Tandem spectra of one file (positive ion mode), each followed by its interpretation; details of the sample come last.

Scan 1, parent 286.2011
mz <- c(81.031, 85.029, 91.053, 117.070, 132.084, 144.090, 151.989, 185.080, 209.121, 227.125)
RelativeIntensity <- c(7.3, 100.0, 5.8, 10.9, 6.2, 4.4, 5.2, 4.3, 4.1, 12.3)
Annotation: Best ion formula, uncertain: C15H28NO4+. Class: Fatty Acyls. It comes off at 2.6 min.
Fragment ions: m/z 85.029 C4H5O2+; m/z 91.053 C7H7+; m/z 117.070 C9H9+; m/z 185.080 C9H13O4+

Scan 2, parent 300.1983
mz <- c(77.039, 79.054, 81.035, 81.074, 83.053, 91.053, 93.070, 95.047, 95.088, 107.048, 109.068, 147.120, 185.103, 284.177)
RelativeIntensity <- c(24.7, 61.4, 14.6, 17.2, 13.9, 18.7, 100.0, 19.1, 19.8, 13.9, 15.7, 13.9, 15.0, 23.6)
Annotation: Fragments with one fitting formula: 93.070 C7H9+, 81.035 C5H5O+, 77.039 C6H5+. Candidate ion formulas, none certain: C19H26NO2+ (52% of fragment height). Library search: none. It comes off at 2.9 min.

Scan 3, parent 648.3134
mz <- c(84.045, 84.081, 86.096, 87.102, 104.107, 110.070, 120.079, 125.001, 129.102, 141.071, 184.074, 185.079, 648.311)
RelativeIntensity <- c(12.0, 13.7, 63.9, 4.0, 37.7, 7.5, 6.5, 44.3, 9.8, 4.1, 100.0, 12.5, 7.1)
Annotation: Fragments with one fitting formula: 104.107 C5H14NO+, 86.096 C5H12N+, 84.081 C5H10N+, 84.045 C4H6NO+. Possible markers: 104.107 (choline). No formula scored well. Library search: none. It comes off at 2.6 min.

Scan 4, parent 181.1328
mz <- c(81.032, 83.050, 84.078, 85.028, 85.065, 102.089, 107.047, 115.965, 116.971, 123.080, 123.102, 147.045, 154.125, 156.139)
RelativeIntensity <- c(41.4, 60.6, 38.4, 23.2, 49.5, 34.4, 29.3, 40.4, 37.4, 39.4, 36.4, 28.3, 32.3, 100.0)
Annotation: Best ion formula, uncertain: C10H17N2O+. This scan alone may not settle the call. Much of the strong signal is not assigned to this ion. It comes off at 2.8 min.

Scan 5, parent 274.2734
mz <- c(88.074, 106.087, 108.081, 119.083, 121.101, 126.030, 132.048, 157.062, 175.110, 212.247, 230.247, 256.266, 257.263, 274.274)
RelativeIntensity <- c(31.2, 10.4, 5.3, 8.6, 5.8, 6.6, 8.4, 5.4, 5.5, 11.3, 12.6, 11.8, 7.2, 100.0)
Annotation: Best ion formula, uncertain: C16H36NO2+. It comes off at 3.0 min.

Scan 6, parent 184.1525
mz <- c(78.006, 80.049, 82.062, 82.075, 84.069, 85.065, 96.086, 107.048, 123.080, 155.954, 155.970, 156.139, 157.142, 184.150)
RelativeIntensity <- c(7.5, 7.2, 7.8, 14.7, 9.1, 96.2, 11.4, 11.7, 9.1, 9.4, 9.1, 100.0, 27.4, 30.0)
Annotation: Reads as inorganic or metal-containing ion. This scan alone may not settle the call. It comes off at 2.8 min.

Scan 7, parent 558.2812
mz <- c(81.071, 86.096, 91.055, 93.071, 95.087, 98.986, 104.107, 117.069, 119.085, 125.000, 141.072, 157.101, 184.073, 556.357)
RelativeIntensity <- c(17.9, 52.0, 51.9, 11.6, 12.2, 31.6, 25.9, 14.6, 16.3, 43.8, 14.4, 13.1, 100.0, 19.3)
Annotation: Fragments with one fitting formula: 157.101 C12H13+, 104.107 C5H14NO+, 95.087 C7H11+, 93.071 C7H9+, 91.055 C7H7+, 86.096 C5H12N+, 81.071 C6H9+. Possible markers: 104.107 (choline), 91.055 (benzyl or tropylium). Candidate ion formulas, none certain: C25H46NNaO9P+ (88% of fragment height). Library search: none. It comes off at 2.9 min.

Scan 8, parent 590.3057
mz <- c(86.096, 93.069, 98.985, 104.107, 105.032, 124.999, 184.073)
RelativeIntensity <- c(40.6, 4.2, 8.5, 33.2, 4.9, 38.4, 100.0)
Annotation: Best ion formula, uncertain: C28H49NO10P+. It comes off at 2.9 min.
Fragment ions: m/z 86.096 C5H12N+; m/z 93.069 C7H9+; m/z 98.985 H4O4P+; m/z 104.107 C5H14NO+; m/z 124.999 C2H6O4P+; m/z 184.073 C5H15NO4P+

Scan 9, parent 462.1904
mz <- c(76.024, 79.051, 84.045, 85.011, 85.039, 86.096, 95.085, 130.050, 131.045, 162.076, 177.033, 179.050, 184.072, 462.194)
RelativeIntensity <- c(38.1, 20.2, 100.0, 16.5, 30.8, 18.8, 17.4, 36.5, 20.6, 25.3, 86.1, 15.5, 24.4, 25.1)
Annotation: Likely formula C19H31N3O8S ([M+H]+, ion C19H32N3O8S+). Class: Carboxylic acids and derivatives. It comes off at 2.6 min.
Fragment ions: m/z 84.045 C4H6NO+; m/z 85.011 C4H5S+; m/z 85.039 C3H5N2O+; m/z 86.096 C5H12N+; m/z 95.085 C7H11+; m/z 130.050 C5H8NO3+; m/z 131.045 C4H7N2O3+; m/z 162.076 C6H12NO4+; m/z 184.072 C7H10N3O3+; m/z 462.194 C19H32N3O8S+ precursor

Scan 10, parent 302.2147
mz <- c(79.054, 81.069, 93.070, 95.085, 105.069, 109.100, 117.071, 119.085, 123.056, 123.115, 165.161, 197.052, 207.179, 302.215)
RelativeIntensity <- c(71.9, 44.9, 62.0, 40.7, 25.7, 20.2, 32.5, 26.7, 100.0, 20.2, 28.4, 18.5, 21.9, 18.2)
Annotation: No formula scored well. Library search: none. It comes off at 3.0 min.

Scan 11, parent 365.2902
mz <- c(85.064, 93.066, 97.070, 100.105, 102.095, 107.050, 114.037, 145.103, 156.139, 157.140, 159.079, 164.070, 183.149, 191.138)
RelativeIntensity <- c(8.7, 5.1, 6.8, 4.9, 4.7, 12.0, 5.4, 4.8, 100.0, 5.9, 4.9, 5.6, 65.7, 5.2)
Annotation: Best ion formula, uncertain: C20H37N4O2+. This scan alone may not settle the call. It comes off at 2.8 min.
Fragment ions: m/z 85.064 C5H9O+; m/z 93.066 C2H9N2O2+; m/z 107.050 C7H7O+; m/z 156.139 C9H18NO+; m/z 164.070 C9H10NO2+; m/z 183.149 C10H19N2O+

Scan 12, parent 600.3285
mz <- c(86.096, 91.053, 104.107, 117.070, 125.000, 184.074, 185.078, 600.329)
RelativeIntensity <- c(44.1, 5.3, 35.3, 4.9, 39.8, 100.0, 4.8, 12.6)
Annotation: Likely formula C30H50NO9P ([M+H]+, ion C30H51NO9P+). Class: Glycerophospholipids. It comes off at 3.0 min.
Fragment ions: m/z 86.096 C5H12N+; m/z 91.053 C7H7+; m/z 104.107 C5H14NO+; m/z 117.070 C9H9+; m/z 125.000 C2H6O4P+; m/z 600.329 C30H51NO9P+ precursor

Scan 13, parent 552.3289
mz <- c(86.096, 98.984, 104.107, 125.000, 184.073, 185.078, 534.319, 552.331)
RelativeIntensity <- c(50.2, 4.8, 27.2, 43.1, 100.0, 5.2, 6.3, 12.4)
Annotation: A weak lead: PC 18:1;O, C26H50NO9P, [M+H]+. It comes off at 2.9 min.
Fragment ions: m/z 86.096 C5H12N+; m/z 98.984 H4O4P+; m/z 104.107 C5H14NO+; m/z 125.000 C2H6O4P+; m/z 184.073 C5H15NO4P+; m/z 534.319 C26H49NO8P+ (loss of H2O); m/z 552.331 C26H51NO9P+ precursor

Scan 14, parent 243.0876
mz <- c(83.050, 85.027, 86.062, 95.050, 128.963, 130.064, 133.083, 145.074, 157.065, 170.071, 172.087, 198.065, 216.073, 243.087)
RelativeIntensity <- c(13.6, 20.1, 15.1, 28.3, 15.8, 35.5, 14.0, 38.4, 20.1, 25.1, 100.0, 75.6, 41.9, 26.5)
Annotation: Likely lumichrome, Cc1cc2nc3[nH]c(=O)[nH]c(=O)c3nc2cc1C (C12H10N4O2, [M+H]+). It comes off at 2.6 min.
Chance of each structure for C12H10N4O2 [M+H]+: lumichrome, Cc1cc2nc3[nH]c(=O)[nH]c(=O)c3nc2cc1C, p=0.78; 6,9-dimethyl-1H-benzo[g]pteridine-2,4-dione, Cc1ccc(C)c2nc3c(=O)[nH]c(=O)[nH]c3nc12, p=0.04; Cc1cc2nc3[nH]c(=O)c(=O)[nH]c3nc2cc1C, p=0.03; not listed, p=0.15
Fragment ions: m/z 83.050 C5H7O+; m/z 95.050 C6H7O+; m/z 130.064 C9H8N+; m/z 170.071 C10H8N3+ (loss of C2H3NO2); m/z 172.087 C10H10N3+ (loss of C2HNO2); m/z 198.065 C11H8N3O+ (loss of CH3NO); m/z 243.087 C12H11N4O2+ precursor

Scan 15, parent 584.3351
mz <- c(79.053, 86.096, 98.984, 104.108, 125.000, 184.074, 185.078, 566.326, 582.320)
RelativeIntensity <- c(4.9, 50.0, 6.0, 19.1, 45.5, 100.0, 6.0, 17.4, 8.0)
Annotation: A weak lead: LPC 22:6;O, C30H50NO8P, [M+H]+. It comes off at 3.1 min.
Fragment ions: m/z 79.053 C6H7+; m/z 86.096 C5H12N+; m/z 98.984 H4O4P+; m/z 104.108 C5H14NO+; m/z 125.000 C2H6O4P+; m/z 184.074 C5H15NO4P+; m/z 566.326 C30H49NO7P+ (loss of H2O)

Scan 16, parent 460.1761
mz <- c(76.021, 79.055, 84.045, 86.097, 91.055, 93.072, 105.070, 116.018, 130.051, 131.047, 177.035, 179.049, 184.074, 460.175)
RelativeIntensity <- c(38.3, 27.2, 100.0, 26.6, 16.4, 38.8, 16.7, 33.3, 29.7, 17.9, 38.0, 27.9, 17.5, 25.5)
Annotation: Best ion formula, uncertain: C19H30N3O8S+. It comes off at 2.6 min.
Chance of each structure for C19H29N3O8S [M+H]+: CCC=CC=CC(CC(=O)O)SCC(NC(=O)CCC(N)C(=O)O)C(=O)NCC(=O)O (in silico), p=0.10; not listed, p=0.90
Fragment ions: m/z 76.021 C2H6NS+; m/z 79.055 C6H7+; m/z 84.045 C4H6NO+; m/z 86.097 C5H12N+; m/z 91.055 C7H7+; m/z 93.072 C7H9+; m/z 105.070 C8H9+; m/z 116.018 C4H6NOS+; m/z 130.051 C5H8NO3+; m/z 131.047 C4H7N2O3+; m/z 460.175 C19H30N3O8S+ precursor

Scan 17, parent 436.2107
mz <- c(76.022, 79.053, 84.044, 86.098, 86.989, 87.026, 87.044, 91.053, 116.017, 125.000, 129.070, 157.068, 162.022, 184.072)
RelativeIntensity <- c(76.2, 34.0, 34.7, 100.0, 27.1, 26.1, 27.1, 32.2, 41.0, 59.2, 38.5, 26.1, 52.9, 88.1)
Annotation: Fragments with one fitting formula: 129.070 C10H9+, 87.044 C4H7O2+, 86.098 C5H12N+. No formula scored well. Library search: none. It comes off at 2.6 min.

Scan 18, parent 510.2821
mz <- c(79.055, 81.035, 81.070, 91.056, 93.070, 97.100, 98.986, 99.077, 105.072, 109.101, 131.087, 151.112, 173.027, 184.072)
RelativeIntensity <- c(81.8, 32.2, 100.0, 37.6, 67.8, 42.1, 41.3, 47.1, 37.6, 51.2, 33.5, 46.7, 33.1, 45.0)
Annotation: Fragments with one fitting formula: 109.101 C8H13+, 97.100 C7H13+, 93.070 C7H9+, 81.035 C5H5O+, 79.055 C6H7+. No formula scored well. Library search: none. It comes off at 2.9 min.

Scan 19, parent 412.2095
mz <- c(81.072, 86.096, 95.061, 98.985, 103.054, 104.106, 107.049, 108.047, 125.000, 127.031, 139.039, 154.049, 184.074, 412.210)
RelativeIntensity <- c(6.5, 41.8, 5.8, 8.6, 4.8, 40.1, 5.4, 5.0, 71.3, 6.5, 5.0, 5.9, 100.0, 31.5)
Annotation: A weak lead: LPC 9:1;O, C17H34NO8P, [M+H]+. It comes off at 2.5 min.
Fragment ions: m/z 86.096 C5H12N+; m/z 98.985 H4O4P+; m/z 103.054 C8H7+; m/z 104.106 C5H14NO+; m/z 107.049 C7H7O+; m/z 125.000 C2H6O4P+; m/z 139.039 C7H7O3+; m/z 154.049 C7H8NO3+

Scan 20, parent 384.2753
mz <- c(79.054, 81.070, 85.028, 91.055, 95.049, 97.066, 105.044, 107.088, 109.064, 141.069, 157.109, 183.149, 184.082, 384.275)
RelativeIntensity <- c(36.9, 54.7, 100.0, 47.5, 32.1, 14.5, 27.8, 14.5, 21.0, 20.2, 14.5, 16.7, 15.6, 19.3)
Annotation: Best ion formula, uncertain: C21H38NO5+. It comes off at 2.9 min.
Fragment ions: m/z 79.054 C6H7+; m/z 81.070 C6H9+; m/z 85.028 C4H5O2+; m/z 91.055 C7H7+; m/z 95.049 C6H7O+; m/z 97.066 C6H9O+; m/z 109.064 C7H9O+; m/z 141.069 C11H9+; m/z 384.275 C21H38NO5+ precursor

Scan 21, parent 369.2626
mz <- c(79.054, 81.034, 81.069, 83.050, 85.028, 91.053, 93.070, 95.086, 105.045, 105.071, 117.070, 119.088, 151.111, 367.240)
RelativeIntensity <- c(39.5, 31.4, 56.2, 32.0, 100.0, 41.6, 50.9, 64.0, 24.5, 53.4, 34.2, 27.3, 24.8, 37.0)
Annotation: Likely formula C21H36O5 ([M+H]+, ion C21H37O5+). This scan alone may not settle the call. It comes off at 3.2 min.
Fragment ions: m/z 79.054 C6H7+; m/z 81.034 C5H5O+; m/z 81.069 C6H9+; m/z 83.050 C5H7O+; m/z 85.028 C4H5O2+; m/z 91.053 C7H7+; m/z 93.070 C7H9+; m/z 95.086 C7H11+; m/z 105.071 C8H9+; m/z 117.070 C9H9+; m/z 151.111 C10H15O+

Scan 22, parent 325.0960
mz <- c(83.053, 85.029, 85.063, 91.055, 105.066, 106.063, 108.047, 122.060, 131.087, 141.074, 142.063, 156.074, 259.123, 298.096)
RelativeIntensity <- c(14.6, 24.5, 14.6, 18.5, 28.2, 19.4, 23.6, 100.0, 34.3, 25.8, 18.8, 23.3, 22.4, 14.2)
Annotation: Likely formula C13H16N4O4S ([M+H]+, ion C13H17N4O4S+). Class: Benzene and substituted derivatives. This scan alone may not settle the call. It comes off at 2.9 min.
Chance of each structure for C13H16N4O4S [M+H]+: CCOc1cc(NS(=O)(=O)c2ccc(N)cc2)nc(OC)n1 (in silico), p=0.07; CCOc1nc(NS(=O)(=O)c2ccc(N)cc2)cc(OC)n1 (in silico), p=0.04; not listed, p=0.89
Fragment ions: m/z 85.029 C4H5O2+; m/z 91.055 C7H7+; m/z 105.066 C3H9N2O2+; m/z 122.060 C7H8NO+; m/z 131.087 C10H11+; m/z 141.074 C8H13S+

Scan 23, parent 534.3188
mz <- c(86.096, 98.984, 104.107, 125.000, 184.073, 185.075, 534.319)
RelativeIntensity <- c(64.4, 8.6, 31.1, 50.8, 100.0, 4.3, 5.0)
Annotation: Likely the lipid PC 18:2 (C26H48NO8P, [M+H]+). It comes off at 3.1 min.
Fragment ions: m/z 86.096 C5H12N+; m/z 98.984 H4O4P+; m/z 104.107 C5H14NO+; m/z 125.000 C2H6O4P+; m/z 184.073 C5H15NO4P+; m/z 534.319 C26H49NO8P+ precursor

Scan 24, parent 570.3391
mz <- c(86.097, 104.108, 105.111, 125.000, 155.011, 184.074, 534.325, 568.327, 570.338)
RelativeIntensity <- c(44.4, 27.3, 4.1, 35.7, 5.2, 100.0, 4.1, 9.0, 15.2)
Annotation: Fragments with one fitting formula: 104.108 C5H14NO+, 86.097 C5H12N+. Possible markers: 104.108 (choline). Candidate ion formulas, none certain: C31H49NNaO7+ (87% of fragment height). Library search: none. It comes off at 2.7 min.

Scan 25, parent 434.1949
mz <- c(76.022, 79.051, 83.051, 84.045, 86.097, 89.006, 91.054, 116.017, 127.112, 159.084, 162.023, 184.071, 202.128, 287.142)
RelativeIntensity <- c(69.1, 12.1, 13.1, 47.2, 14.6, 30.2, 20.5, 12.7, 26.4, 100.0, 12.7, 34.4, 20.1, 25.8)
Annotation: Fragments with one fitting formula: 86.097 C5H12N+, 84.045 C4H6NO+, 83.051 C5H7O+. Possible markers: 84.045 (glutamate or glutamine fragment). Candidate ion formulas, none certain: C18H32N3O7S+ (100% of fragment height). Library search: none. It comes off at 2.6 min.

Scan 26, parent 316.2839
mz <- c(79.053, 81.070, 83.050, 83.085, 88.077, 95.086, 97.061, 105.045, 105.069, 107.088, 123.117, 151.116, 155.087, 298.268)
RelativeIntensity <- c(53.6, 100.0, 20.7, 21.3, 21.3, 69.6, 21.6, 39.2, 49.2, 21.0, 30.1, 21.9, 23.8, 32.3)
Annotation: Ion formula C18H38NO3+; adduct and structure open. This scan alone may not settle the call. It comes off at 3.2 min.

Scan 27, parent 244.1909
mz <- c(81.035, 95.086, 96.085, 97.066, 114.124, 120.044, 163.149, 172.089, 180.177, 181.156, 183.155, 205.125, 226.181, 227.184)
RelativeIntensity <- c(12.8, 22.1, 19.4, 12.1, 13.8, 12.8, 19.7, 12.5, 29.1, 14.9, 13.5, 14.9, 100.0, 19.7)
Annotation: Likely formula C13H25NO3 ([M+H]+, ion C13H26NO3+). Much of the strong signal is not assigned to this ion. It comes off at 2.9 min.

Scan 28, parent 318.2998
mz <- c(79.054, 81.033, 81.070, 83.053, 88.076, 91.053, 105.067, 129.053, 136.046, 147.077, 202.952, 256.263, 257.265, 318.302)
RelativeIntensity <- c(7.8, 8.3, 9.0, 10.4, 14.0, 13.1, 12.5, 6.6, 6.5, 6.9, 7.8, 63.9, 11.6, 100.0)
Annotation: Best ion formula, uncertain: C18H40NO3+. It comes off at 3.0 min.
Fragment ions: m/z 79.054 C6H7+; m/z 81.033 C5H5O+; m/z 81.070 C6H9+; m/z 88.076 C4H10NO+; m/z 256.263 C16H34NO+ (loss of C2H6O2); m/z 318.302 C18H40NO3+ precursor

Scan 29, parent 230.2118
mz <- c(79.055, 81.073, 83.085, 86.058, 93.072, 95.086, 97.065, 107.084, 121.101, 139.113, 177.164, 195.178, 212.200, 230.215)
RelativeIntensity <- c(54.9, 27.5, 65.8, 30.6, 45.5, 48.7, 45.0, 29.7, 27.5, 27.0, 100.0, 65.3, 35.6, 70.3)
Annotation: Neutral losses: H2O to 212.200. Fragments with one fitting formula: 83.085 C6H11+. No formula scored well. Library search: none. It comes off at 2.9 min.

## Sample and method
Organism or sample type: Mus musculus
Acquired on: maXis
Study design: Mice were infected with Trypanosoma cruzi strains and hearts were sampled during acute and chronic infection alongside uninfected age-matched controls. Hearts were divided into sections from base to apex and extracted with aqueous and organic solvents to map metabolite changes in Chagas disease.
This injection: health: uninfected control; material: heart tissue
Study: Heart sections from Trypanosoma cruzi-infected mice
